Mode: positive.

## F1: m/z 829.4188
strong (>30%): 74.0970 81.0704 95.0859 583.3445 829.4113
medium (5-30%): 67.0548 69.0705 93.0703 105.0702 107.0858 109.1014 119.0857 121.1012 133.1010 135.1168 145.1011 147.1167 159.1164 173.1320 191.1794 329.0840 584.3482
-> Low-mass fragments fit 119.0857 C9H11+, 109.1014 C8H13+, 107.0858 C8H11+, 105.0702 C8H9+, 95.0859 C7H11+, 93.0703 C7H9+, 81.0704 C6H9+, 74.0970 C4H12N+. Retention 585 s.

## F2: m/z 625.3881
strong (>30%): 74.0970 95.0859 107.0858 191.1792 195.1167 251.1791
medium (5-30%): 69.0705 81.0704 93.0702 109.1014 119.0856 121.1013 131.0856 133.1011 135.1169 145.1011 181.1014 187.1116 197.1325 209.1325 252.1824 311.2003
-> Low-mass fragments fit 119.0856 C9H11+, 109.1014 C8H13+, 107.0858 C8H11+, 95.0859 C7H11+, 93.0702 C7H9+, 81.0704 C6H9+, 74.0970 C4H12N+. Retention 592 s.

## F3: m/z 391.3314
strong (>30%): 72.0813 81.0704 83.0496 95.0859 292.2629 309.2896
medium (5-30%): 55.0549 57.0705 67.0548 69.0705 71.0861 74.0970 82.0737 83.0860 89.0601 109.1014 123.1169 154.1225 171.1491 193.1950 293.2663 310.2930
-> Candidate ion formulas, none certain: C24H43N2O2+ 0.70. If right, neutral C24H42N2O2, [M+H]+. Under C24H43N2O2+: peaks explained: 309.2896 C19H37N2O+, 292.2629 C19H34NO+, 193.1950 C14H25+, 171.1491 C9H19N2O+, 154.1225 C9H16NO+, 109.1014 C8H13+, 95.0859 C7H11+, 83.0860 C6H11+, 83.0496 C5H7O+, 81.0704 C6H9+, 74.0970 C4H12N+, 72.0813 C4H10N+, 71.0861 C5H11+, 69.0705 C5H9+, 67.0548 C5H7+, 57.0705 C4H9+, 55.0549 C4H7+. Retention 584 s.

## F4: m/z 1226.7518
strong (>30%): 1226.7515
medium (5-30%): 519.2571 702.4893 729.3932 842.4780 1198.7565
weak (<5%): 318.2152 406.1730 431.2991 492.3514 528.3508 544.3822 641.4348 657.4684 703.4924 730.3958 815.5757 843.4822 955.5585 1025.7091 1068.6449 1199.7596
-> No annotation. Retention 586 s.

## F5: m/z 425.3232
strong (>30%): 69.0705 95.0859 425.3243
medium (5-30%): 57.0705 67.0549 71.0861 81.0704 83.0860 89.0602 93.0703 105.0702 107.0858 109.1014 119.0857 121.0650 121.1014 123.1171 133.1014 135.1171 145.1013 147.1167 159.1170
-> Ion formula probably C23H46NaO5+. Another ion of the same compound would help confirm this. (p = 0.56). Retention 583 s.
Assigned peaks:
m/z 57.0705 C4H9+
m/z 67.0549 C5H7+
m/z 69.0705 C5H9+
m/z 71.0861 C5H11+
m/z 81.0704 C6H9+
m/z 83.0860 C6H11+
m/z 93.0703 C7H9+
m/z 95.0859 C7H11+
m/z 105.0702 C8H9+
m/z 107.0858 C8H11+
m/z 109.1014 C8H13+
m/z 119.0857 C9H11+
m/z 121.0650 C8H9O+
m/z 425.3243 C23H46NaO5+ precursor

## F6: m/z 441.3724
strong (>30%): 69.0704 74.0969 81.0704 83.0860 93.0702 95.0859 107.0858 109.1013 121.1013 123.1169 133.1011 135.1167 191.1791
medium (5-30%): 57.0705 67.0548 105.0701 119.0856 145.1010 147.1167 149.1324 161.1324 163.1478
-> Likely formula C30H48O2 ([M+H]+, ion C30H49O2+). (p = 0.83). Retention 585 s.
Assigned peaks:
m/z 57.0705 C4H9+
m/z 67.0548 C5H7+
m/z 69.0704 C5H9+
m/z 81.0704 C6H9+
m/z 83.0860 C6H11+
m/z 93.0702 C7H9+
m/z 95.0859 C7H11+
m/z 105.0701 C8H9+
m/z 107.0858 C8H11+
m/z 109.1013 C8H13+
m/z 119.0856 C9H11+
m/z 149.1324 C11H17+
m/z 161.1324 C12H17+
m/z 163.1478 C12H19+
m/z 191.1791 C14H23+
Structure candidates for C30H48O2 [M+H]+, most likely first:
8% allobetulone, CC1(C)CCC23CCC4(C)C(CCC5C6(C)CCC(=O)C(C)(C)C6CCC54C)C2C1OC3
6% Canophyllal, CC1C(=O)CCC2C1(C)CCC1C2(C)CCC2(C)C3CC(C)(C)CCC3(C=O)CCC12C
86% not listed

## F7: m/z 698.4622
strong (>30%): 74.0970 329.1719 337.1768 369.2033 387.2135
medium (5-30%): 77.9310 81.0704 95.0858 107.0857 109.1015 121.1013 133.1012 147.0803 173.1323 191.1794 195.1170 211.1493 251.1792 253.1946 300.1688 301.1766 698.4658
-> Low-mass fragments fit 147.0803 C10H11O+, 109.1015 C8H13+, 107.0857 C8H11+, 95.0858 C7H11+, 81.0704 C6H9+, 74.0970 C4H12N+. Retention 591 s.

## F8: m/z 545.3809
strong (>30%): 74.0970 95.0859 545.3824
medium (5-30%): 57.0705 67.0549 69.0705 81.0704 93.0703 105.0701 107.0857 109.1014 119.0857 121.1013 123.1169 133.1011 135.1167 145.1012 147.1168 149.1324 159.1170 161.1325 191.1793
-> Composition C31H54NaO6+; not identified further. Another ion of the same compound would help confirm this. (p = 0.95). Retention 587 s.
Assigned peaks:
m/z 57.0705 C4H9+
m/z 67.0549 C5H7+
m/z 69.0705 C5H9+
m/z 81.0704 C6H9+
m/z 93.0703 C7H9+
m/z 95.0859 C7H11+
m/z 105.0701 C8H9+
m/z 107.0857 C8H11+
m/z 109.1014 C8H13+
m/z 119.0857 C9H11+
m/z 149.1324 C11H17+
m/z 161.1325 C12H17+
m/z 191.1793 C14H23+
m/z 545.3824 C31H54NaO6+ precursor

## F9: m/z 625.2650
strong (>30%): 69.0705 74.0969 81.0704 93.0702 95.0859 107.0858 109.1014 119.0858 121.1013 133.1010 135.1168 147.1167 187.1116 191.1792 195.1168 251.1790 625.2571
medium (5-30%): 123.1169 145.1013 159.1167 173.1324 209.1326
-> Low-mass fragments fit 119.0858 C9H11+, 109.1014 C8H13+, 107.0858 C8H11+, 95.0859 C7H11+, 93.0702 C7H9+, 81.0704 C6H9+, 74.0969 C4H12N+. Retention 583 s.

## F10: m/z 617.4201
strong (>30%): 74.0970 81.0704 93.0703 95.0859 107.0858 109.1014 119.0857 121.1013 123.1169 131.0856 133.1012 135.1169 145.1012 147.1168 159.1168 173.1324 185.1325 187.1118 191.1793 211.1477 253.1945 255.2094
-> Ion formula probably C40H57O5+. The call may need more than this one scan. (p = 0.63). Retention 582 s.
Assigned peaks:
m/z 81.0704 C6H9+
m/z 93.0703 C7H9+
m/z 95.0859 C7H11+
m/z 107.0858 C8H11+
m/z 109.1014 C8H13+
m/z 119.0857 C9H11+
m/z 185.1325 C14H17+
m/z 187.1118 C13H15O+
m/z 191.1793 C14H23+
m/z 211.1477 C16H19+
m/z 253.1945 C19H25+

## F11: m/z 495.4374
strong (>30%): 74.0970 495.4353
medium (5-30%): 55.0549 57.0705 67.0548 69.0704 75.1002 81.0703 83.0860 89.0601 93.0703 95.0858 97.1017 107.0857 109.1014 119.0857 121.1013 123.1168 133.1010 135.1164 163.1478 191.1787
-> Low-mass fragments fit 119.0857 C9H11+, 109.1014 C8H13+, 107.0857 C8H11+, 97.1017 C7H13+, 95.0858 C7H11+, 93.0703 C7H9+, 89.0601 C4H9O2+, 83.0860 C6H11+, 81.0703 C6H9+, 74.0970 C4H12N+, 69.0704 C5H9+. Possible markers: 89.0601 (polyethylene glycol unit). Retention 593 s.

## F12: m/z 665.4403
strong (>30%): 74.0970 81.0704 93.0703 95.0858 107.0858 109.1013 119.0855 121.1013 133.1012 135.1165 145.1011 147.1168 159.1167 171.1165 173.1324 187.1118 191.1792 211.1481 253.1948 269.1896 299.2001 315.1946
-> Low-mass fragments fit 119.0855 C9H11+, 109.1013 C8H13+, 107.0858 C8H11+, 95.0858 C7H11+, 93.0703 C7H9+, 81.0704 C6H9+, 74.0970 C4H12N+. Retention 582 s.

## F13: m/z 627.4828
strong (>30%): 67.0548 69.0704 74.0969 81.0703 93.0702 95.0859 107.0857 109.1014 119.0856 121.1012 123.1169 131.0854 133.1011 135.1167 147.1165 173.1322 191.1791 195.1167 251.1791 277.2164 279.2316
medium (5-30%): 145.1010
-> Low-mass fragments fit 119.0856 C9H11+, 109.1014 C8H13+, 107.0857 C8H11+, 95.0859 C7H11+, 93.0702 C7H9+, 81.0703 C6H9+, 74.0969 C4H12N+, 69.0704 C5H9+, 67.0548 C5H7+. Retention 586 s.

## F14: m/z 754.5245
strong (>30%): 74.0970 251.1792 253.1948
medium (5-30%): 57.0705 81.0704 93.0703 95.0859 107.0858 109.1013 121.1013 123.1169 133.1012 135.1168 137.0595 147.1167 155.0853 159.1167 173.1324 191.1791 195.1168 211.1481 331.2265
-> Candidate ion formulas, none certain: C45H72NO8+ 0.71. If right, neutral C45H71NO8, [M+H]+. Under C45H72NO8+: fragment formulas: 331.2265 C21H31O3+, 253.1948 C19H25+, 251.1792 C19H23+, 211.1481 C16H19+, 195.1168 C15H15+, 191.1791 C14H23+, 155.0853 C12H11+, 137.0595 C8H9O2+, 109.1013 C8H13+, 107.0858 C8H11+, 95.0859 C7H11+, 93.0703 C7H9+, 81.0704 C6H9+, 74.0970 C4H12N+, 57.0705 C4H9+. Retention 590 s.

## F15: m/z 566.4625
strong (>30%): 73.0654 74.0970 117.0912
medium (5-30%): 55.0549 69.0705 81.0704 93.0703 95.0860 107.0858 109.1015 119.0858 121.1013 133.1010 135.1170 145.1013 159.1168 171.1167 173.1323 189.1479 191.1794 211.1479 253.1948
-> Low-mass fragments fit 119.0858 C9H11+, 117.0912 C6H13O2+, 109.1015 C8H13+, 107.0858 C8H11+, 95.0860 C7H11+, 93.0703 C7H9+, 81.0704 C6H9+. Retention 580 s.

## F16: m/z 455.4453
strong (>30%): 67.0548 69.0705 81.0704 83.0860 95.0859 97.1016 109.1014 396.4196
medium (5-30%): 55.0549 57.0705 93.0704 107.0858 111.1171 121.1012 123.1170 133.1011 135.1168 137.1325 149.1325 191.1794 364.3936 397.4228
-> Ion formula probably C29H59O3+. (p = 0.66). Retention 593 s.
Assigned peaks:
m/z 55.0549 C4H7+
m/z 57.0705 C4H9+
m/z 67.0548 C5H7+
m/z 69.0705 C5H9+
m/z 81.0704 C6H9+
m/z 83.0860 C6H11+
m/z 93.0704 C7H9+
m/z 95.0859 C7H11+
m/z 97.1016 C7H13+
m/z 107.0858 C8H11+
m/z 109.1014 C8H13+
m/z 111.1171 C8H15+
m/z 137.1325 C10H17+
m/z 149.1325 C11H17+
m/z 191.1794 C14H23+

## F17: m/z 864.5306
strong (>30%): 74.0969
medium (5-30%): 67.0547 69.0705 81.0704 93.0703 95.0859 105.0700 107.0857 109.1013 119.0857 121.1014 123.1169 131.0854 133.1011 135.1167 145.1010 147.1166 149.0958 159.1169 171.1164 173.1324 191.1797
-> Low-mass fragments fit 119.0857 C9H11+, 109.1013 C8H13+, 107.0857 C8H11+, 105.0700 C8H9+, 95.0859 C7H11+, 93.0703 C7H9+, 81.0704 C6H9+, 74.0969 C4H12N+, 67.0547 C5H7+. Retention 590 s.

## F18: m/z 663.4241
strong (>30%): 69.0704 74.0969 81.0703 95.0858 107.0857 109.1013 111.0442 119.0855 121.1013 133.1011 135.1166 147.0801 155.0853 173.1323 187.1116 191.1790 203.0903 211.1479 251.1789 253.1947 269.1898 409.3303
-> Low-mass fragments fit 155.0853 C12H11+, 119.0855 C9H11+, 111.0442 C6H7O2+, 109.1013 C8H13+, 107.0857 C8H11+, 95.0858 C7H11+, 81.0703 C6H9+, 74.0969 C4H12N+, 69.0704 C5H9+. Retention 588 s.

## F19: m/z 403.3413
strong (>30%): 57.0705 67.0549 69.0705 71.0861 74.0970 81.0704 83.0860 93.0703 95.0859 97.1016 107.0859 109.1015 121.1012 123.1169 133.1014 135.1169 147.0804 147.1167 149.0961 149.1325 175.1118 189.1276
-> Ion formula probably C23H47O5+. Another ion of the same compound would help confirm this. (p = 0.54). Retention 584 s.
Assigned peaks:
m/z 57.0705 C4H9+
m/z 67.0549 C5H7+
m/z 69.0705 C5H9+
m/z 71.0861 C5H11+
m/z 81.0704 C6H9+
m/z 83.0860 C6H11+
m/z 93.0703 C7H9+
m/z 95.0859 C7H11+
m/z 97.1016 C7H13+
m/z 107.0859 C8H11+
m/z 109.1015 C8H13+
m/z 147.0804 C10H11O+
m/z 149.1325 C11H17+
m/z 175.1118 C12H15O+
m/z 189.1276 C13H17O+

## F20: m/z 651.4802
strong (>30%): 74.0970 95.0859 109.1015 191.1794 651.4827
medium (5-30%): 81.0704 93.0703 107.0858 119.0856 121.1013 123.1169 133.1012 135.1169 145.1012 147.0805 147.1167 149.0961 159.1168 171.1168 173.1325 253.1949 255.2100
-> Ion formula probably C36H68NaO8+. Another ion of the same compound would help confirm this. (p = 0.89). Retention 585 s.
Assigned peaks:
m/z 81.0704 C6H9+
m/z 93.0703 C7H9+
m/z 95.0859 C7H11+
m/z 107.0858 C8H11+
m/z 109.1015 C8H13+
m/z 119.0856 C9H11+
m/z 147.0805 C10H11O+
m/z 191.1794 C14H23+
m/z 253.1949 C19H25+
m/z 651.4827 C36H68NaO8+ precursor

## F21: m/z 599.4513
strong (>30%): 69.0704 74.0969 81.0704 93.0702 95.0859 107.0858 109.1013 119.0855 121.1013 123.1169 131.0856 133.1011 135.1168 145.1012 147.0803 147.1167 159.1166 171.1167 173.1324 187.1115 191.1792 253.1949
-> Low-mass fragments fit 147.0803 C10H11O+, 119.0855 C9H11+, 109.1013 C8H13+, 107.0858 C8H11+, 95.0859 C7H11+, 93.0702 C7H9+, 81.0704 C6H9+, 74.0969 C4H12N+, 69.0704 C5H9+. Retention 592 s.

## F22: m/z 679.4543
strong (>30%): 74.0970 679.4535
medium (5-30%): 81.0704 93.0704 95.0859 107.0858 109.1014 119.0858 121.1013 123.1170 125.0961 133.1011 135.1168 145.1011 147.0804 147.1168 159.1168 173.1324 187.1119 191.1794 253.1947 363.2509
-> Low-mass fragments fit 125.0961 C8H13O+, 119.0858 C9H11+, 109.1014 C8H13+, 107.0858 C8H11+, 95.0859 C7H11+, 93.0704 C7H9+, 81.0704 C6H9+. Retention 581 s.

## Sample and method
Source given for the study: environmental samples
MS platform: Q Exactive HF
Preparation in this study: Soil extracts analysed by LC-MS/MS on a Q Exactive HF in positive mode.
Material: forest soil
Setting: forest
Method: positive mode LC-MS/MS, Q Exactive HF
Title: Tuebingen Forest Soil Meta-Metabolome
